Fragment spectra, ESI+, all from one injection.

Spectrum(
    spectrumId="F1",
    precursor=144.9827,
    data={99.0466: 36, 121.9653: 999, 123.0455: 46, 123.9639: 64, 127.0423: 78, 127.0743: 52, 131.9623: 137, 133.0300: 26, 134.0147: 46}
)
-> Reads as inorganic or metal-containing ion. Retention time: 1.5 min.

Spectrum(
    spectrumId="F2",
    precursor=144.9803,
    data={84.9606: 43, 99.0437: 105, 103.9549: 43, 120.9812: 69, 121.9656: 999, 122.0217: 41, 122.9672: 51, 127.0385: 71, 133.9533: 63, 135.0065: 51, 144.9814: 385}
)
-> Reads as inorganic or metal-containing ion. Retention time: 1.6 min.

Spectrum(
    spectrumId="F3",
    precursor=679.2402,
    data={337.1036: 640, 338.1073: 87, 339.1064: 20, 365.1338: 999, 366.1386: 198, 367.1370: (43, "C22H23O3S+")}
)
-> Ion formula probably C35H35N8O5S+. A better scan would help confirm this. Retention time: 1.7 min.
Candidates for C35H34N8O5S [M+H]+, with the chance of each: [C-]#[N+]C(=Cc1cc2c(s1)-c1ccc(N(C)CCOC(=O)NCc3ccc(COc4nc(N)nc5nc[nH]c45)cc3)cc1C2(C)C)C(=O)OC: 0.13 | COC(=O)C(C#N)=Cc1cc2c(s1)-c1ccc(N(C)CCOC(=O)NCc3ccc(COc4nc(N)nc5nc[nH]c45)cc3)cc1C2(C)C: 0.08 | not listed: 0.79

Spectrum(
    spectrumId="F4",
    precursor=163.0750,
    data={104.0497: 78, 105.0323: (917, "C7H5O+ (C3H6O lost)"), 106.0468: 64, 139.9858: 101, 152.0420: 62, 163.0742: (999, "precursor")}
)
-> C10H11O2+; most likely C10H10O2 as [M+H]+. No structure assigned. Retention time: 1.8 min.
Candidates for C10H10O2 [M+H]+, with the chance of each: Benzoylacetone, CC(=O)CC(=O)c1ccccc1: 0.30 | Allyl benzoate, C=CCOC(=O)c1ccccc1: 0.08 | 1-(7-methoxycyclohepta-1,3,4,6-tetraen-1-yl)ethanone, COC1=CC=C=CC=C1C(C)=O: 0.04 | not listed: 0.58

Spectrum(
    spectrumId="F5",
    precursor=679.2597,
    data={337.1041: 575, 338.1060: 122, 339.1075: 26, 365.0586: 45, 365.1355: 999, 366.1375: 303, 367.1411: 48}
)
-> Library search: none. Formula candidates: C31H44NaO15+ (83% of fragment height). Retention time: 1.8 min.

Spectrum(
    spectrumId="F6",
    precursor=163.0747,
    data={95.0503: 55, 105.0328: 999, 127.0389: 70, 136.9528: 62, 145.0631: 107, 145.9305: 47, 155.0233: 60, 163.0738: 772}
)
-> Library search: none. Formula candidates: C10H11O2+ (49% of fragment height). If C10H11O2+: peaks explained: 105.0328 C7H5O+, 95.0503 C6H7O+. Losses from the precursor: H2O to 145.0631. Retention time: 2.0 min.

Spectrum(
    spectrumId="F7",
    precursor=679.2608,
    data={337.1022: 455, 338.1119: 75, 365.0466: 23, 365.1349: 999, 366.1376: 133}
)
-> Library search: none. Formula candidates: C33H43O15+ (84% of fragment height). Top candidate: [M+H]+ of C33H42O15. Retention time: 2.1 min.

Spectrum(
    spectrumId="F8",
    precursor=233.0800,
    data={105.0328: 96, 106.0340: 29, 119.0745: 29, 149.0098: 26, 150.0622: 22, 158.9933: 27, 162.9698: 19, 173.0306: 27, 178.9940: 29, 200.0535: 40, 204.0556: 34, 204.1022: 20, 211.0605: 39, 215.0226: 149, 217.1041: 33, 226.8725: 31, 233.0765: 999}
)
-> Ion formula probably C11H14NaO4+. This ion alone may not settle the call. Retention time: 2.2 min.

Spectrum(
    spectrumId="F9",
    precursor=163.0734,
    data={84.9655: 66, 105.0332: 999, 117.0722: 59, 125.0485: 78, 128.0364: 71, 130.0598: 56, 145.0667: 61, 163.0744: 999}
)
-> Ion formula probably C8H12NaO2+. Retention time: 2.2 min.

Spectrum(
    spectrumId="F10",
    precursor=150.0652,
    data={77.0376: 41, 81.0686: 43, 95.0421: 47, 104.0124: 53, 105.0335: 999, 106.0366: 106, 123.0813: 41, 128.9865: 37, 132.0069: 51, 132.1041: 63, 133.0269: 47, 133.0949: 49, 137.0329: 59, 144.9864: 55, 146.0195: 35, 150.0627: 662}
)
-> Ion formula probably C7H8N3O+. A better scan would help confirm this. Retention time: 2.3 min.

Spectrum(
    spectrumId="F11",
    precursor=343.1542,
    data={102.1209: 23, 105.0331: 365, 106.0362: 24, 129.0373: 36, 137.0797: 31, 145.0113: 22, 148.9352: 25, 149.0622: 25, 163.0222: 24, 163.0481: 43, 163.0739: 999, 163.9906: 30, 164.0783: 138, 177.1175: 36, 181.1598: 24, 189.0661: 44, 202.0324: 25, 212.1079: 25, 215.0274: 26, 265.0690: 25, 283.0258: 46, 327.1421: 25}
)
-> Composition C20H23O5+; not identified further. A better scan would help confirm this. Retention time: 2.6 min.

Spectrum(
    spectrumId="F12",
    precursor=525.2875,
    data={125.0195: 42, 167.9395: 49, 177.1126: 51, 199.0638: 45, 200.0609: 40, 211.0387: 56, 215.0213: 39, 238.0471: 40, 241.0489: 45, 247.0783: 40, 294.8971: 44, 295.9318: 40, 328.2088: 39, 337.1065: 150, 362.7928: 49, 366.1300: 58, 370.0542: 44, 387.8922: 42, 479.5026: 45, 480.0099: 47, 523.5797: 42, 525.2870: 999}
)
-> Ion formula probably C22H46NaO12+. This ion alone may not settle the call. Retention time: 2.6 min.

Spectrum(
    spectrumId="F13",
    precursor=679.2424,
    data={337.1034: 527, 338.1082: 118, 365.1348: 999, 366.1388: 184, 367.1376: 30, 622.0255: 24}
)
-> Ion formula probably C35H35N8O5S+. A better scan would help confirm this. Retention time: 2.6 min.
Candidates for C35H34N8O5S [M+H]+, with the chance of each: [C-]#[N+]C(=Cc1cc2c(s1)-c1ccc(N(C)CCOC(=O)NCc3ccc(COc4nc(N)nc5nc[nH]c45)cc3)cc1C2(C)C)C(=O)OC: 0.19 | COC(=O)C(C#N)=Cc1cc2c(s1)-c1ccc(N(C)CCOC(=O)NCc3ccc(COc4nc(N)nc5nc[nH]c45)cc3)cc1C2(C)C: 0.08 | not listed: 0.73

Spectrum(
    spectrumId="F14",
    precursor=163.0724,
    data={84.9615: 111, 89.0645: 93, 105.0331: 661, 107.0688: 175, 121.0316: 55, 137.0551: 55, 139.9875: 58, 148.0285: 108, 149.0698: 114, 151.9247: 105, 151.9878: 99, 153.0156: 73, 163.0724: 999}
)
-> Ion formula probably C8H12NaO2+. A better scan would help confirm this. Retention time: 2.7 min.

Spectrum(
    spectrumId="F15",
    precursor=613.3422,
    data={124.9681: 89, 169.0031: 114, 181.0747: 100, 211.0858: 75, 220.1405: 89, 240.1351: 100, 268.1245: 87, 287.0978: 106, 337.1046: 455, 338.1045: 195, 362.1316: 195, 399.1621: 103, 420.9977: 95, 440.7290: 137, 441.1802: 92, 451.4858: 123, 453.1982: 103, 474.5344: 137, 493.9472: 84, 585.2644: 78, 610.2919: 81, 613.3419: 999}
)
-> Ion formula probably C26H54NaO14+. This ion alone may not settle the call. Retention time: 2.8 min.

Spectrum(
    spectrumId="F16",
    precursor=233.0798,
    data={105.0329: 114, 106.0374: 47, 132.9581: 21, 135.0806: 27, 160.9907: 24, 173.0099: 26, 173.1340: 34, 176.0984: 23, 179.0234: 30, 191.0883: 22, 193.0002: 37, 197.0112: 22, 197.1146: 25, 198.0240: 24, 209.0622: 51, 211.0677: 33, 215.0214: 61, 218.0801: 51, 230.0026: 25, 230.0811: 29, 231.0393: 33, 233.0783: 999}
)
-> Ion formula probably C11H14NaO4+. This ion alone may not settle the call. Retention time: 2.9 min.

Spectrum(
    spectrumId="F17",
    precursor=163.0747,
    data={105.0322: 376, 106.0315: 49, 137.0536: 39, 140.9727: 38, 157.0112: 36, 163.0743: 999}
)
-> Ion formula probably C10H11O2+. A better scan would help confirm this. Retention time: 3.0 min.

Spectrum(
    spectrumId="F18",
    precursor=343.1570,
    data={105.0330: (309, "C7H5O+"), 106.0526: 20, 116.0789: 24, 148.9613: 21, 163.0748: (999, "C10H11O2+ (C10H12O3 lost)"), 164.0779: 142, 216.9711: 20, 221.1225: 22, 248.0592: 22, 261.1566: 20, 341.1560: 23}
)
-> Tentatively Di(propylene glycol) dibenzoate, CC(COCC(C)OC(=O)c1ccccc1)OC(=O)c1ccccc1 or a related isomer (C20H22O5, [M+H]+). A better scan would help confirm this. Retention time: 3.0 min.
Candidates for C20H22O5 [M+H]+, with the chance of each: Di(propylene glycol) dibenzoate, CC(COCC(C)OC(=O)c1ccccc1)OC(=O)c1ccccc1: 0.28 | 2-(2-benzoyloxypropoxy)propyl benzoate, CC(COC(=O)c1ccccc1)OCC(C)OC(=O)c1ccccc1: 0.03 | not listed: 0.69

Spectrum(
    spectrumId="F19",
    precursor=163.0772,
    data={79.0191: (68, "C5H3O+ (C5H8O lost)"), 91.0517: 40, 105.0335: (687, "C7H5O+ (C3H6O lost)"), 106.0392: 42, 114.8800: 40, 117.0690: (49, "C9H9+ (CH2O2 lost)"), 118.0604: 53, 137.0570: 168, 139.9839: 98, 141.0034: 42, 153.9926: 64, 163.0745: (999, "precursor")}
)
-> C10H11O2+; most likely C10H10O2 as [M+H]+. No structure assigned. Retention time: 3.1 min.
Candidates for C10H10O2 [M+H]+, with the chance of each: Allyl benzoate, C=CCOC(=O)c1ccccc1: 0.06 | Benzoylacetone, CC(=O)CC(=O)c1ccccc1: 0.06 | 1-(7-methoxycyclohepta-1,3,4,6-tetraen-1-yl)ethanone, COC1=CC=C=CC=C1C(C)=O: 0.06 | [6-(2-methoxyethenyl)cyclohexa-2,4-dien-1-ylidene]methanone, COC=CC1C=CC=CC1=C=O: 0.05 | 1-hexa-1,3,5-triynoxybutan-2-ol, C#CC#CC#COCC(O)CC: 0.05 | not listed: 0.72

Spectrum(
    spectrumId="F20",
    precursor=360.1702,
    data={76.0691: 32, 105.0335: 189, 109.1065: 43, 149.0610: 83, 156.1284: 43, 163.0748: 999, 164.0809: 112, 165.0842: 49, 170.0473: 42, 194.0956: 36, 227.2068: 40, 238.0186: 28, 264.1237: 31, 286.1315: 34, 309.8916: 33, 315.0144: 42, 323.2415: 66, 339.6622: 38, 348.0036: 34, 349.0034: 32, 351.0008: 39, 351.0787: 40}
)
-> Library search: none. Formula candidates: C22H22N3O2+ (47% of fragment height). Retention time: 3.4 min.

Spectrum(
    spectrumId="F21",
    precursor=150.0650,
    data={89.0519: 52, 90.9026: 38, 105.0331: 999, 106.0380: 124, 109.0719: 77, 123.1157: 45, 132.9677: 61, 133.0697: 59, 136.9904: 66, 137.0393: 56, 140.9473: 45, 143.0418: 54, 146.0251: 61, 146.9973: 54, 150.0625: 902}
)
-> Ion formula probably C7H8N3O+. A better scan would help confirm this. Retention time: 3.4 min.

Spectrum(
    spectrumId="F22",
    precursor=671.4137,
    data={102.0162: 50, 120.0788: 98, 149.0602: (54, "C9H9O2+"), 166.0541: 61, 166.0838: 58, 167.1140: (62, "C4H15N4O3+"), 171.1489: (73, "C9H19N2O+"), 197.0105: 94, 217.1330: (124, "C13H17N2O+"), 279.1696: (80, "C15H23N2O3+"), 358.2039: 50, 361.1924: 69, 376.2227: (141, "C20H30N3O4+"), 457.9873: 62, 468.8959: 57, 473.1985: 52, 473.2740: 999, 474.2817: (289, "C27H40NO6+ (C8H15N5O lost)"), 475.2865: 50, 483.9921: 54, 623.0206: 211, 671.4076: (373, "precursor")}
)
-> Ion formula probably C35H55N6O7+. Retention time: 3.4 min.
Candidates for C35H54N6O7 [M+H]+, with the chance of each: CC(C)CC(NC(=O)C(Cc1ccccc1)NC(=O)C1CCCN1C(=O)C1CCCN1C(=O)C(NC(=O)C(N)C(C)C)C(C)C)C(=O)O: 0.29 | not listed: 0.71

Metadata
Acquired on: impact
Method: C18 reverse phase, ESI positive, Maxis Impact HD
Run type: blank
Dataset: Malawi Legume Study
